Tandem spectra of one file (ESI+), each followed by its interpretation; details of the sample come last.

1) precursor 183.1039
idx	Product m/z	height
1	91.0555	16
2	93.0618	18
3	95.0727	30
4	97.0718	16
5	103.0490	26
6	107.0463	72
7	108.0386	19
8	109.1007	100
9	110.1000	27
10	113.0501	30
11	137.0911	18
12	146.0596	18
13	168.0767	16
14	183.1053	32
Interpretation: Formula: undetermined. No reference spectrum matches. Elutes at 40.2 min.

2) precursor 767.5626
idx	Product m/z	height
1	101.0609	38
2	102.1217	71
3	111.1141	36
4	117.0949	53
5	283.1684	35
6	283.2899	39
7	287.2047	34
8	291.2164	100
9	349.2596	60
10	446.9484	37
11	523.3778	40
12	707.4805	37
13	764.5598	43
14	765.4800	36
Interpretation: Ion formula probably C44H80O8P+. Some main peaks are unassigned, so the spectrum may be mixed. Elutes at 34.4 min.

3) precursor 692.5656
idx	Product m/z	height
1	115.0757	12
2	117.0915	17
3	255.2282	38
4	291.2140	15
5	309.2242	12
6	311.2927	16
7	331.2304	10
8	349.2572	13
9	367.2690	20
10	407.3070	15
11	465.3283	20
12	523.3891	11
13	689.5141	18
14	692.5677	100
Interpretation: Fragments with one fitting formula: 117.0915 C6H13O2+, 115.0757 C6H11O2+. Formula: undetermined. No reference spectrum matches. Elutes at 34.5 min.

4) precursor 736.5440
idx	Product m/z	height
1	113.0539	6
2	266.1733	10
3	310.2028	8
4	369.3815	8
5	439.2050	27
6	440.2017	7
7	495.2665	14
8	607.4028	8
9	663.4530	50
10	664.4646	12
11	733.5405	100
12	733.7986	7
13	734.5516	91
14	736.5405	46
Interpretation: Formula: undetermined. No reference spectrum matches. Elutes at 33.8 min.

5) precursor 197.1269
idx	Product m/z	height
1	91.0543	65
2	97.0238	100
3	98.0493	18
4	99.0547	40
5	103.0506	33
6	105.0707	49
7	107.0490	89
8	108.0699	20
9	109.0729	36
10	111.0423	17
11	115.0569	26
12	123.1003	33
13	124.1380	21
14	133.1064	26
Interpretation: Fragments with one fitting formula: 99.0547 C4H7N2O+, 91.0543 C7H7+. Formula: undetermined. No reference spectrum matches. Elutes at 40.7 min.

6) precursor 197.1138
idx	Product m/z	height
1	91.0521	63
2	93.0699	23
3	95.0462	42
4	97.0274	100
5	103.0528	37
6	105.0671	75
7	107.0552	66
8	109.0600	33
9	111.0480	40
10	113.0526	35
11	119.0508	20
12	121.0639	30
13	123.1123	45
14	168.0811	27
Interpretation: Losses from the precursor: C2H2O3 to 123.1123. Formula: undetermined. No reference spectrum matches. Elutes at 40.6 min.

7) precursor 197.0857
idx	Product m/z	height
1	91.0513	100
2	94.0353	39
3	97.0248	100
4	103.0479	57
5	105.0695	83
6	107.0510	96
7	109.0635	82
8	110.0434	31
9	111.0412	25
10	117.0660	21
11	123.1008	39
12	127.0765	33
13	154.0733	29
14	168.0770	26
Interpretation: Formula: undetermined. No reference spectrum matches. Elutes at 40.7 min.

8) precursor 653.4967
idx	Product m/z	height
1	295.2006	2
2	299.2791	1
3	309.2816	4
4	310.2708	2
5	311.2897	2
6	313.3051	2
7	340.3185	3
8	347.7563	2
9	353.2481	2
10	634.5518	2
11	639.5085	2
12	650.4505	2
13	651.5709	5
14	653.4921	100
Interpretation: Formula: undetermined. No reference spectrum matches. Elutes at 35.0 min.

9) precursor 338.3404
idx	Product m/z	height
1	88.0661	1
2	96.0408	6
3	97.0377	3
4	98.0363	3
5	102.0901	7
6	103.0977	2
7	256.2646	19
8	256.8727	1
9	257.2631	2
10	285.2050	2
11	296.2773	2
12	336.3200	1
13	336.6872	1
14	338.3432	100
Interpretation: Ion formula probably C22H44NO+. The call may need more than this one scan. Elutes at 33.5 min.

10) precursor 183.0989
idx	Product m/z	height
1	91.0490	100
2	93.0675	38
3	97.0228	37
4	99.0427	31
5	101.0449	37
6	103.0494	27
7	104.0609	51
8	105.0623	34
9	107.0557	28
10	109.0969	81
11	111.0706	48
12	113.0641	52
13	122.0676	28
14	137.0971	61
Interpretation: Losses from the precursor: C2H2O3 to 109.0969. Formula: undetermined. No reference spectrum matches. Elutes at 40.8 min.

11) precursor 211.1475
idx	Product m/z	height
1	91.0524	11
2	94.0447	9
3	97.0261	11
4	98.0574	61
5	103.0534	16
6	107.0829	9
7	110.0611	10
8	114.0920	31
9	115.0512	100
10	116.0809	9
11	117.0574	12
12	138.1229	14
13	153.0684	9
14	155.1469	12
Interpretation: Formula: undetermined. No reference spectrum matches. Elutes at 41.0 min.

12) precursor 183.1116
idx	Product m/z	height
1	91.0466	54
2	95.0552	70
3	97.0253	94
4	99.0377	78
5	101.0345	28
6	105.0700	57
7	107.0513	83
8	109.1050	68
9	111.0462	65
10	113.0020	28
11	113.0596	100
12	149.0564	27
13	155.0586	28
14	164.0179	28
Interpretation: Fragments with one fitting formula: 105.0700 C8H9+. Formula: undetermined. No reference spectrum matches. Elutes at 40.6 min.

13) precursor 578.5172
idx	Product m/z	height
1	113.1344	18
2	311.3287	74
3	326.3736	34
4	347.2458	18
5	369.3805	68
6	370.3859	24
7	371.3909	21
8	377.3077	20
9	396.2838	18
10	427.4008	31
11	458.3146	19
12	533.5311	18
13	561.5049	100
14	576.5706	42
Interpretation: Ion formula probably C36H68NO4+. Elutes at 33.9 min.

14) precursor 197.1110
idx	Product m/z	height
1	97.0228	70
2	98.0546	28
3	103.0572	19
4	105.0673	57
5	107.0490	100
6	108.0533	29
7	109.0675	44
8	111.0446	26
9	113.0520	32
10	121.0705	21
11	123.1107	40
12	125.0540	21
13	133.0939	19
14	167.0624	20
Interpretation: Losses from the precursor: CH2O2 + H2O to 133.0939. Formula: undetermined. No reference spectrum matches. Elutes at 41.0 min.

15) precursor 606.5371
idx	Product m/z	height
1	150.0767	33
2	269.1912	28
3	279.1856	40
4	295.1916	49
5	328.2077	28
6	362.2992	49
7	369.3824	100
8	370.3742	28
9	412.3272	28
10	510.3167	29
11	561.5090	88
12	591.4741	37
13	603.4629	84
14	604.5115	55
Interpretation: Losses from the precursor: CH3NO to 561.5090. Formula: undetermined. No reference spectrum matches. Elutes at 34.3 min.

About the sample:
Sample origin: Bacteria (unidentified marine isolate)
MS platform: micrOTOF-Q II
Extract: ethyl acetate
Insecticidal activity class: C
Method: C18 reverse phase, ESI positive, micrOTOF-Q II
Medium: A1 liquid medium
Material: bacterial culture extract
Title: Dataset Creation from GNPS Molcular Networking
